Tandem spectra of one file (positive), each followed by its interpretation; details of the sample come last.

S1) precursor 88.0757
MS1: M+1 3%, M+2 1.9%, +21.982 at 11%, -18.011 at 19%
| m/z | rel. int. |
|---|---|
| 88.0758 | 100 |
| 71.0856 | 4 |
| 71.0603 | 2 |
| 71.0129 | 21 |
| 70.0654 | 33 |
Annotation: Likely formula C4H9NO ([M+H]+, ion C4H10NO+). A better scan would help confirm this. Confidence 0.71. Observed at 17.4 min. CE 53.
Ranked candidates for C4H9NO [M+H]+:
  2-(1-Aziridinyl)ethanol, OCCN1CC1: 0.24
  2-aminobut-3-en-2-ol, C=CC(C)(N)O: 0.06
  3-aminobut-3-en-2-ol, C=C(N)C(C)O: 0.04
  not listed: 0.66
Peaks:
  70.0654 = C4H8N+ (loss of H2O)
  88.0758 = C4H10NO+ precursor

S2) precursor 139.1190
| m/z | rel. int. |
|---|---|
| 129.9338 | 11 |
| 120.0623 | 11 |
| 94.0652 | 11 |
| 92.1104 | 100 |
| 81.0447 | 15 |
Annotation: No confident formula. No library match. Observed at 17.5 min. CE 53.

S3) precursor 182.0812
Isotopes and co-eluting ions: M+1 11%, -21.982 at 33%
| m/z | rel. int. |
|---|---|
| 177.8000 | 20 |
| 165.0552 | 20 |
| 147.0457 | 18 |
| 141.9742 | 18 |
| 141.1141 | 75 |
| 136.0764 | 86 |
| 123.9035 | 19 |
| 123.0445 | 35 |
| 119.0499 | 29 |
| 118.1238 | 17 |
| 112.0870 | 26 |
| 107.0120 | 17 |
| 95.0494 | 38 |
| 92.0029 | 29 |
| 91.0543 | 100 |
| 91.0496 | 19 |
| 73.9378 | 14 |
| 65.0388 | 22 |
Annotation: Tentatively Tyrosine, NC(Cc1ccc(O)cc1)C(=O)O or a related isomer (C9H11NO3, [M+H]+). Class: Carboxylic acids and derivatives. A better scan would help confirm this. Confidence 0.53. Observed at 17.5 min. CE 53.
Ranked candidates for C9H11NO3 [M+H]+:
  Tyrosine, NC(Cc1ccc(O)cc1)C(=O)O: 0.23
  3-Hydroxyphenylalanine, NC(Cc1cccc(O)c1)C(=O)O: 0.07
  o-Tyrosine, NC(Cc1ccccc1O)C(=O)O: 0.04
  not listed: 0.66
Peaks:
  65.0388 = C5H5+ (loss of C4H7NO3)
  91.0543 = C7H7+ (loss of C2H5NO3)
  95.0494 = C6H7O+ (loss of C3H5NO2)
  119.0499 = C8H7O+ (loss of CH5NO2)
  123.0445 = C7H7O2+ (loss of C2H5NO)
  136.0764 = C8H10NO+ (loss of CH2O2)
  165.0552 = C9H9O3+ (loss of NH3)

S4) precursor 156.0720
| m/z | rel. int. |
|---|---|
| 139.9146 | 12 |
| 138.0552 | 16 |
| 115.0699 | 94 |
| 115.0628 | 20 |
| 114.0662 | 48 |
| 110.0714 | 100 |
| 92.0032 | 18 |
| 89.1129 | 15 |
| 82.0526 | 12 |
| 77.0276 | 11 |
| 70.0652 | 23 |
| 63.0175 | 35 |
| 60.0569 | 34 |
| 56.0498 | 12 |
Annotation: No confident formula. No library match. Observed at 18.3 min. CE 53.

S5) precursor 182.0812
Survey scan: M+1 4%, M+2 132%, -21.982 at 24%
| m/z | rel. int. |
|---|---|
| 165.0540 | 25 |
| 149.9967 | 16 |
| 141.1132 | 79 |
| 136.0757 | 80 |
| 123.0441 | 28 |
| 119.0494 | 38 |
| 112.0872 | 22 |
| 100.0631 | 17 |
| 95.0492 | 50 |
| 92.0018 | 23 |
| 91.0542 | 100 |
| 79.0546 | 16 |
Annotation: Likely Tyrosine, NC(Cc1ccc(O)cc1)C(=O)O or a close isomer (C9H11NO3, [M+H]+). Class: Carboxylic acids and derivatives. Confidence 0.86. Observed at 18.4 min. CE 53.
Ranked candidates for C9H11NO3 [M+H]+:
  Tyrosine, NC(Cc1ccc(O)cc1)C(=O)O: 0.43
  not listed: 0.57
Peaks:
  79.0546 = C6H7+ (loss of C3H5NO3)
  91.0542 = C7H7+ (loss of C2H5NO3)
  95.0492 = C6H7O+ (loss of C3H5NO2)
  119.0494 = C8H7O+ (loss of CH5NO2)
  123.0441 = C7H7O2+ (loss of C2H5NO)
  136.0757 = C8H10NO+ (loss of CH2O2)
  165.0540 = C9H9O3+ (loss of NH3)

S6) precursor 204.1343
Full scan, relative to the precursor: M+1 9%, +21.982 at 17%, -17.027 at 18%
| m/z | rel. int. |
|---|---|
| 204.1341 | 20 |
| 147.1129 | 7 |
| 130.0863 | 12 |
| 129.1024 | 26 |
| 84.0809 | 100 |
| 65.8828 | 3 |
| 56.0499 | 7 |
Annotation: Tentatively GK dipeptide, NCCCCC(NC(=O)CN)C(=O)O or a related isomer (C8H17N3O3, [M+H]+). Class: Carboxylic acids and derivatives. Confidence 0.52. Observed at 18.5 min. CE 53.
Ranked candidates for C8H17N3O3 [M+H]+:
  GK dipeptide, NCCCCC(NC(=O)CN)C(=O)O: 0.52
  lysylglycine, NCCCCC(N)C(=O)NCC(=O)O: 0.10
  not listed: 0.38
Peaks:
  56.0499 = C3H6N+ (loss of C5H12N2O3)
  84.0809 = C5H10N+ (loss of C3H8N2O3)
  129.1024 = C6H13N2O+ (loss of C2H5NO2)
  130.0863 = C6H12NO2+ (loss of C2H6N2O)
  147.1129 = C6H15N2O2+ (loss of C2H3NO)
  204.1341 = C8H18N3O3+ precursor

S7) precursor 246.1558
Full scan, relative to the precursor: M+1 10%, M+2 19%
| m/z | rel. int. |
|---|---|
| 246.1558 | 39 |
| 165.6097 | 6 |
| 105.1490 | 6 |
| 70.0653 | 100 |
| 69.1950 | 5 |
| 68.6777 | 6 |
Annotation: Likely formula C9H19N5O3 ([M+H]+, ion C9H20N5O3+). Class: Carboxylic acids and derivatives. A better scan would help confirm this. Confidence 0.92. Observed at 18.7 min. CE 53.
Ranked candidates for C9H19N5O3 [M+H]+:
  Arginylalanine, CC(NC(=O)C(N)CCCNC(=N)N)C(=O)O: 0.38
  alanylarginine, CC(N)C(=O)NC(CCCN=C(N)N)C(=O)O: 0.04
  not listed: 0.58
Peaks:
  70.0653 = C4H8N+ (loss of C5H12N4O3)
  246.1558 = C9H20N5O3+ precursor

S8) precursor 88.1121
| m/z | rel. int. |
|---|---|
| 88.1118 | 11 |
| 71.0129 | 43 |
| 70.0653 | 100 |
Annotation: Ion formula C5H14N+; adduct and structure open. The spectrum may be mixed. Observed at 18.9 min. CE 53.

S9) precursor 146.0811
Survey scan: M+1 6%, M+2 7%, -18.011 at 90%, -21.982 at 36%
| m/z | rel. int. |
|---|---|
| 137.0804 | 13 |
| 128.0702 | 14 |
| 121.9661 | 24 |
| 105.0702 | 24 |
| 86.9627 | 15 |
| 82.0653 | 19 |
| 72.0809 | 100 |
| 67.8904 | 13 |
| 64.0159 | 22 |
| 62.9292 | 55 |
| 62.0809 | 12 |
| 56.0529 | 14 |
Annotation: Likely formula C6H11NO3 ([M+H]+, ion C6H12NO3+). Some main peaks are unassigned, so the spectrum may be mixed. Observed at 19.0 min. CE 53.

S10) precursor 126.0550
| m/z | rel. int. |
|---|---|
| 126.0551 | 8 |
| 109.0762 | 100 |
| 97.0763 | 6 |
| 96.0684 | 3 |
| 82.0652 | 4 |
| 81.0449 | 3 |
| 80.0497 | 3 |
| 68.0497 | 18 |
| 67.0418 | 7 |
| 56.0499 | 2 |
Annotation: Likely formula C6H7NO2 ([M+H]+, ion C6H8NO2+). Some main peaks are unassigned, so the spectrum may be mixed. The spectrum may be mixed. Observed at 19.1 min. CE 53.

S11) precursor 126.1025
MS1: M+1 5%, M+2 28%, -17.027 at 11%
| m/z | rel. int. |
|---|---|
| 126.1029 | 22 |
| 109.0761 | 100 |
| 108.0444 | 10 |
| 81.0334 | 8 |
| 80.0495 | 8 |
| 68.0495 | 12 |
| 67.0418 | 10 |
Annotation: Likely 1-Methylhistamine, Cn1cnc(CCN)c1 (C6H11N3, [M+H]+). Class: Organonitrogen compounds. Confidence 0.77. Observed at 19.4 min. CE 53.
Ranked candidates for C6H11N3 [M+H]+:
  1-Methylhistamine, Cn1cnc(CCN)c1: 0.77
  2-(2-methyl-1H-imidazol-5-yl)ethanamine, Cc1ncc(CCN)[nH]1: 0.16
  not listed: 0.07
Peaks:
  68.0495 = C4H6N+ (loss of C2H6N2)
  80.0495 = C5H6N+ (loss of CH6N2)
  109.0761 = C6H9N2+ (loss of NH3)
  126.1029 = C6H12N3+ precursor

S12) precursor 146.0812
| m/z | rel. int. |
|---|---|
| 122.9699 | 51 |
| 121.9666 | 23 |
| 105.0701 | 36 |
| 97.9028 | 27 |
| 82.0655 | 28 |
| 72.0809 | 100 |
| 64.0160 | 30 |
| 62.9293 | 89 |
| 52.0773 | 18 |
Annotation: Likely formula C6H11NO3 ([M+H]+, ion C6H12NO3+). Some main peaks are unassigned, so the spectrum may be mixed. The spectrum may be mixed. Observed at 19.7 min. CE 53.

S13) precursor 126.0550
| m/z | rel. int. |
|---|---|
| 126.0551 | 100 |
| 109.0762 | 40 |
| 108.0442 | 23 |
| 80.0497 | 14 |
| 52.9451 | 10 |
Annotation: Ion formula C6H8NO2+; adduct and structure open. The spectrum may be mixed. Observed at 19.7 min. CE 53.

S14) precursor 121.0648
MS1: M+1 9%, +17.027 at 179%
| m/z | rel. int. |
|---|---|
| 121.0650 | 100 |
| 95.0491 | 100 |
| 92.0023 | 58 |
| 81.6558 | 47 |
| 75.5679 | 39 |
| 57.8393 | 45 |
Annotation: Ion formula C8H9O+; adduct and structure open. A better scan would help confirm this. Observed at 19.9 min. CE 53.

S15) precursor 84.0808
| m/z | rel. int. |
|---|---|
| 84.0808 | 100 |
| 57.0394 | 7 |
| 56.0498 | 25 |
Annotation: Likely formula C5H9N ([M+H]+, ion C5H10N+). A better scan would help confirm this. Confidence 0.76. The spectrum may be mixed. Observed at 20.3 min. CE 53.
Ranked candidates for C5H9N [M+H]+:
  Pentanenitrile, CCCCC#N: 0.13
  not listed: 0.87
Peaks:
  56.0498 = C3H6N+ (loss of C2H4)
  84.0808 = C5H10N+ precursor

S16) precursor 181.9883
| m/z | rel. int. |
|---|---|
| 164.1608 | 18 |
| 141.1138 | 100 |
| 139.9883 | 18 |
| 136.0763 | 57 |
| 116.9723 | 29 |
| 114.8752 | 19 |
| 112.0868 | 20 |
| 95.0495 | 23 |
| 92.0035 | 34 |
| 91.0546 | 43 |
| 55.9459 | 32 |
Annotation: No confident formula. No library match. The spectrum may be mixed. Observed at 20.4 min. CE 53.

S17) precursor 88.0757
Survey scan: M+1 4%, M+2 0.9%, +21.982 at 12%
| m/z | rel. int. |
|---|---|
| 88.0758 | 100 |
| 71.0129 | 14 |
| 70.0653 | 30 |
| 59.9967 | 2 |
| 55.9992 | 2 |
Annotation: Likely formula C4H9NO ([M+H]+, ion C4H10NO+). Confidence 0.87. Observed at 20.4 min. CE 53.
Ranked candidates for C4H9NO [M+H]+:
  2-(1-Aziridinyl)ethanol, OCCN1CC1: 0.26
  1-aminocyclobutan-1-ol, NC1(O)CCC1: 0.05
  not listed: 0.69
Peaks:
  70.0653 = C4H8N+ (loss of H2O)
  88.0758 = C4H10NO+ precursor

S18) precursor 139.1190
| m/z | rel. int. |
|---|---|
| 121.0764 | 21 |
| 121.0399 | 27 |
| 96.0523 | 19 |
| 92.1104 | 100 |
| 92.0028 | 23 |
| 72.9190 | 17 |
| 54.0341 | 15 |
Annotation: No confident formula. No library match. The spectrum may be mixed. Observed at 20.5 min. CE 53.

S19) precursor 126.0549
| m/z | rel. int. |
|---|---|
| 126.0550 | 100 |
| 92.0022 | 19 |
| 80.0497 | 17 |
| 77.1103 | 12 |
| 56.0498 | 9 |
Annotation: Ion formula C6H8NO2+; adduct and structure open. The spectrum may be mixed. Observed at 20.8 min. CE 53.

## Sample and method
Species: Mus musculus
Instrument: Thermo Q Exactive Orbitrap
Time: 4 h after injection
Treatment: intracerebroventricular leptin
Dose: 3 µg per mouse
Material: duodenum intestinal content
Run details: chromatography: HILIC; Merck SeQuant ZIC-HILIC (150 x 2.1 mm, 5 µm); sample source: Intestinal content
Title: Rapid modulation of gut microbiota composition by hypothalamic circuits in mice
